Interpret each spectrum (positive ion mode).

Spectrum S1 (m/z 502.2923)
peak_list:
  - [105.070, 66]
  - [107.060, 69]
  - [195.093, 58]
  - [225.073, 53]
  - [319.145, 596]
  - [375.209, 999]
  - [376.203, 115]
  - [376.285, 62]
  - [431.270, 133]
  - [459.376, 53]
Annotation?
Fragments with one fitting formula: 107.060 C6H7N2+, 105.070 C8H9+. RT 10.1 min.

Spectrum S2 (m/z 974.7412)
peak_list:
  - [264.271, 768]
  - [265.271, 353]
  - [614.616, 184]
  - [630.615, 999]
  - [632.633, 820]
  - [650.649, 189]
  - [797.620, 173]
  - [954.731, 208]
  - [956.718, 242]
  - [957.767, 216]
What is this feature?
The ion is C54H102NO13+. What was isolated is the M+2 isotope of that ion. RT 10.2 min.

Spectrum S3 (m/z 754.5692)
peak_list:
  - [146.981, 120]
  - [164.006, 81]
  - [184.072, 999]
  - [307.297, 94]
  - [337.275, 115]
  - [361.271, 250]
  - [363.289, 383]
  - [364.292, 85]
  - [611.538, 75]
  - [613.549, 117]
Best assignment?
Ion formula probably C43H81NO7P+. Class: Glycerophospholipids. Confidence 0.72. RT 13.3 min.
Assigned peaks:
307.297: C21H39O+
337.275: C24H35N+•
361.271: C23H37O3+
363.289: C23H39O3+
611.538: C41H71O3+

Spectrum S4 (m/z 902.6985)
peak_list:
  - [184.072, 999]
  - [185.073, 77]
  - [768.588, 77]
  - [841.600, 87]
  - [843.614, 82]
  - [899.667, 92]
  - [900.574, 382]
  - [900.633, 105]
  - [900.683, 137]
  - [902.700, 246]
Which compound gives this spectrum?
Likely formula C54H96NO7P ([M+H]+, ion C54H97NO7P+). Confidence 0.75. RT 11.3 min.
Assigned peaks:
768.588: C44H83NO7P+
902.700: C54H97NO7P+ (precursor)

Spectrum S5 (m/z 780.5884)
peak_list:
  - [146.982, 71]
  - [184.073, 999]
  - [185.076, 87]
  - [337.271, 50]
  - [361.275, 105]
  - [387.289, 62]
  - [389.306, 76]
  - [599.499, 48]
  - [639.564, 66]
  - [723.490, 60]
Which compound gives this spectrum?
The ion is C45H83NO7P+. This scan alone may not settle the call. Confidence 0.95. RT 10.4 min.
Assigned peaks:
337.271: C21H37O3+
361.275: C26H35N+•
387.289: C25H39O3+
599.499: C39H67O4+

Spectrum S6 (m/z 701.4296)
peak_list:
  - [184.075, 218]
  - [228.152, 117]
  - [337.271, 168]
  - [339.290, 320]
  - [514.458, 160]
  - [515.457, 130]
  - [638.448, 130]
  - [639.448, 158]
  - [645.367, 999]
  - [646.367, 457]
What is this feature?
Precursor loses C4H8 to 645.367. RT 12.1 min.

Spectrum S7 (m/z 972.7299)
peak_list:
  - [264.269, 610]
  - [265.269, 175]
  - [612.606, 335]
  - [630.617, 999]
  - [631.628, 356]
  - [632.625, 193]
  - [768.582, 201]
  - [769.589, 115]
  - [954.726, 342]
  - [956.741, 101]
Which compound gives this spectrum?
Probably Hex2Cer 42:2;O2, C54H101NO13, as [M+H]+. RT 12.1 min.

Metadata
Organism: Homo sapiens
Mass spectrometer: maXis
Study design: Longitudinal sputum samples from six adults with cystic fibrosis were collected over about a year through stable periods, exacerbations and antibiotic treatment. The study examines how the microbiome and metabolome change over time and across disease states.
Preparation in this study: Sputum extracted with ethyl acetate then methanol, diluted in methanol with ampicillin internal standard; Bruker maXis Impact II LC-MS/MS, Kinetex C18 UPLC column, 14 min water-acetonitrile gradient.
Material: sputum
Clinical group: cystic fibrosis
Method: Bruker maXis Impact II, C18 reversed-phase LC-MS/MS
Extract: ethyl acetate and methanol
Project: Longitudinal CF Sputum Samples
MassIVE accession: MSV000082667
